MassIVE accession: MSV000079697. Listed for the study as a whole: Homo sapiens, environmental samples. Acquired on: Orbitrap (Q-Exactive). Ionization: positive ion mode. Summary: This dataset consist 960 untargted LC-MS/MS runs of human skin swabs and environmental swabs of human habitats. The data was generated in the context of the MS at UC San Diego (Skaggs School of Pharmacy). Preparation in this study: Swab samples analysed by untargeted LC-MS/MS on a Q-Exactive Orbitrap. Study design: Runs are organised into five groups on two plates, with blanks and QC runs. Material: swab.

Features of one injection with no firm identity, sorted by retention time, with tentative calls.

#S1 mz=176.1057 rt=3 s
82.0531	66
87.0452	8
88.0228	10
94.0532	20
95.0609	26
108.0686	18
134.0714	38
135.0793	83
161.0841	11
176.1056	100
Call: Fragments with one fitting formula: 134.0714 C7H8N3+. Formula: undetermined. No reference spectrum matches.

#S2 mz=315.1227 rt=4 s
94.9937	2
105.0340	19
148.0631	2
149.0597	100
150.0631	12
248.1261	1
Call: [M+H]+ of C18H18O5; probably Diethylene glycol dibenzoate, O=C(OCCOCCOC(=O)c1ccccc1)c1ccccc1 or a near isomer.
Candidates for C18H18O5 [M+H]+, with the chance of each: Diethylene glycol dibenzoate, O=C(OCCOCCOC(=O)c1ccccc1)c1ccccc1, p=42%; none of these, p=58%
Fragment ions: 105.0340 = C7H5O+; 149.0597 = C9H9O2+

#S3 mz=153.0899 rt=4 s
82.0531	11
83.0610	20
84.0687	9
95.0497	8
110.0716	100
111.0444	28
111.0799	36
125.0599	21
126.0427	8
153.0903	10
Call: C9H13O2+; most likely C9H12O2 as [M+H]+. No structure assigned.

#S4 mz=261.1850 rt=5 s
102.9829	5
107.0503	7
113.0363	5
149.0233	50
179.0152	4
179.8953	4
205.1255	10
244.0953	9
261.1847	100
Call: Best ion formula, uncertain: C17H25O2+. This scan alone may not settle the call.

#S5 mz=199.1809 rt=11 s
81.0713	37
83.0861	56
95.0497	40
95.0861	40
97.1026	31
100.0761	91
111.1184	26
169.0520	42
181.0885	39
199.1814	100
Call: Best ion formula, uncertain: C11H23N2O+. This ion alone may not settle the call.

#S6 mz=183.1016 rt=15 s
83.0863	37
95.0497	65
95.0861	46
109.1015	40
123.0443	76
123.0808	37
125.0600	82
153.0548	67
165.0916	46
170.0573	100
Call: C10H15O3+; most likely C10H14O3 as [M+H]+. No structure assigned.
Fragment ions: 83.0863 = C6H11+; 95.0497 = C6H7O+ (C4H8O2 lost); 95.0861 = C7H11+ (C3H4O3 lost); 109.1015 = C8H13+ (C2H2O3 lost); 123.0443 = C7H7O2+ (C3H8O lost); 125.0600 = C7H9O2+ (C3H6O lost); 153.0548 = C8H9O3+ (C2H6 lost); 165.0916 = C10H13O2+ (H2O lost)

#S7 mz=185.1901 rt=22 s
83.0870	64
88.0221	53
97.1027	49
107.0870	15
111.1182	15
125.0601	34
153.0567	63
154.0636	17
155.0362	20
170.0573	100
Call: C12H25O+; most likely C12H24O as [M+H]+. No structure assigned. Much of the strong signal is not assigned to this ion.

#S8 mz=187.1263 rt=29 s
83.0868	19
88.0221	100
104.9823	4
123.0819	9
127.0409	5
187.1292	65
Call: Candidate ion formulas, none certain: C9H19N2S+ 0.23. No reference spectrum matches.

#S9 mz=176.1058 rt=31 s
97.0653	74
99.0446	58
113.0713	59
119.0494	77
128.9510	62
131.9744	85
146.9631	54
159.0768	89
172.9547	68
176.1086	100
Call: Fragments with one fitting formula: 97.0653 C6H9O+. Formula: undetermined. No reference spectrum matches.

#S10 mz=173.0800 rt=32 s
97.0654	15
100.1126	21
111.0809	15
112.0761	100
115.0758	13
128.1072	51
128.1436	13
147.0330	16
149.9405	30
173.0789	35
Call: Fragments with one fitting formula: 115.0758 C6H11O2+, 112.0761 C6H10NO+, 111.0809 C7H11O+, 97.0654 C6H9O+. Formula: undetermined. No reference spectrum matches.

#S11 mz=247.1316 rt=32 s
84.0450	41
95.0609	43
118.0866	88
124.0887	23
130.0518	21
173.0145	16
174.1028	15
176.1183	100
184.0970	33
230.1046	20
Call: Neutral losses: NH3 to 230.1046. Fragments with one fitting formula: 174.1028 C10H12N3+, 95.0609 C5H7N2+, 84.0450 C4H6NO+. Possible markers: 84.0450 (glutamate or glutamine fragment). Formula: undetermined. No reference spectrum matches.

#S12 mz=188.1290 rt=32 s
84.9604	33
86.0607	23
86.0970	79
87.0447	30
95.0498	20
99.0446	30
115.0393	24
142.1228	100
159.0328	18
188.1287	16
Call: C9H18NO3+; most likely C9H17NO3 as [M+H]+. No structure assigned.
Fragment ions: 86.0607 = C4H8NO+; 86.0970 = C5H12N+; 87.0447 = C4H7O2+; 95.0498 = C6H7O+ (C3H11NO2 lost); 99.0446 = C5H7O2+ (C4H11NO lost); 115.0393 = C5H7O3+ (C4H11N lost); 142.1228 = C8H16NO+ (CH2O2 lost); 188.1287 = C9H18NO3+ precursor

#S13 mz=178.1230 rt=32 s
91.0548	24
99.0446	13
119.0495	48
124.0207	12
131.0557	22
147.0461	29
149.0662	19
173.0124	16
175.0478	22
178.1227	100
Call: C11H16NO+; most likely C11H15NO as [M+H]+. No structure assigned.

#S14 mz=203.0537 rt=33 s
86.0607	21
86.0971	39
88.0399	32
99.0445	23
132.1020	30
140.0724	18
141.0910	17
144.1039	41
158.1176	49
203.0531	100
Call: Best ion formula, uncertain: C7H8N4NaO2+. This ion alone may not settle the call. Much of the strong signal is not assigned to this ion.

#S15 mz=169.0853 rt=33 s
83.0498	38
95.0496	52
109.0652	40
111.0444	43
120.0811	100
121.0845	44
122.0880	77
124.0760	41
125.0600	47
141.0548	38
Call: Neutral losses: C2H4 to 141.0548, C2H4O2 to 109.0652. Fragments with one fitting formula: 141.0548 C7H9O3+, 125.0600 C7H9O2+, 124.0760 C7H10NO+, 120.0811 C8H10N+, 111.0444 C6H7O2+, 109.0652 C7H9O+, 95.0496 C6H7O+, 83.0498 C5H7O+. Possible markers: 120.0811 (phenylalanine immonium). Formula: undetermined. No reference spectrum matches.
